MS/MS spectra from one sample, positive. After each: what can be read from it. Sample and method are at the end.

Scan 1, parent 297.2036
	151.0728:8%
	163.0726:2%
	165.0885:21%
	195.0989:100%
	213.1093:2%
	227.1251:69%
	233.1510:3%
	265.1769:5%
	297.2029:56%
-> Ranked ion formulas (unconfirmed): C15H30NaO4+ (93% of fragment height). Retention time: 230 s.

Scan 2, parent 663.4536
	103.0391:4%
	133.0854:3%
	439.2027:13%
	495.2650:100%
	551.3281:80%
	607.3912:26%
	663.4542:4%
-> Likely Tris(2,4-di-tert-butylphenyl)phosphate, CC(C)(C)c1ccc(OP(=O)(Oc2ccc(C(C)(C)C)cc2C(C)(C)C)Oc2ccc(C(C)(C)C)cc2C(C)(C)C)c(C(C)(C)C)c1 (C42H63O4P, [M+H]+). Class: Organic phosphoric acids and derivatives. Estimated probability 0.80. Retention time: 227 s.
Candidates for C42H63O4P [M+H]+, with the chance of each: Tris(2,4-di-tert-butylphenyl)phosphate, CC(C)(C)c1ccc(OP(=O)(Oc2ccc(C(C)(C)C)cc2C(C)(C)C)Oc2ccc(C(C)(C)C)cc2C(C)(C)C)c(C(C)(C)C)c1: 80% | tris(3,5-ditert-butylphenyl) phosphate, CC(C)(C)c1cc(OP(=O)(Oc2cc(C(C)(C)C)cc(C(C)(C)C)c2)Oc2cc(C(C)(C)C)cc(C(C)(C)C)c2)cc(C(C)(C)C)c1: 4% | something else: 16%
Assigned peaks: 439.2027 C26H32O4P+ | 495.2650 C30H40O4P+ (C12H24 lost) | 551.3281 C34H48O4P+ (C8H16 lost) | 607.3912 C38H56O4P+ (C4H8 lost) | 663.4542 C42H64O4P+ precursor

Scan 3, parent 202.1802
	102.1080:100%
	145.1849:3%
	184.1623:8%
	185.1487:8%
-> Best ion formula, uncertain: C11H24NO2+. Much of the strong signal is not assigned to this ion. Retention time: 230 s.

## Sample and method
Organism: Homo sapiens
Mass spectrometer: LTQ Orbitrap Velos
Treatment: icMERS-CoV infection
Material: primary human airway epithelial cells
Time: 48 h
Method: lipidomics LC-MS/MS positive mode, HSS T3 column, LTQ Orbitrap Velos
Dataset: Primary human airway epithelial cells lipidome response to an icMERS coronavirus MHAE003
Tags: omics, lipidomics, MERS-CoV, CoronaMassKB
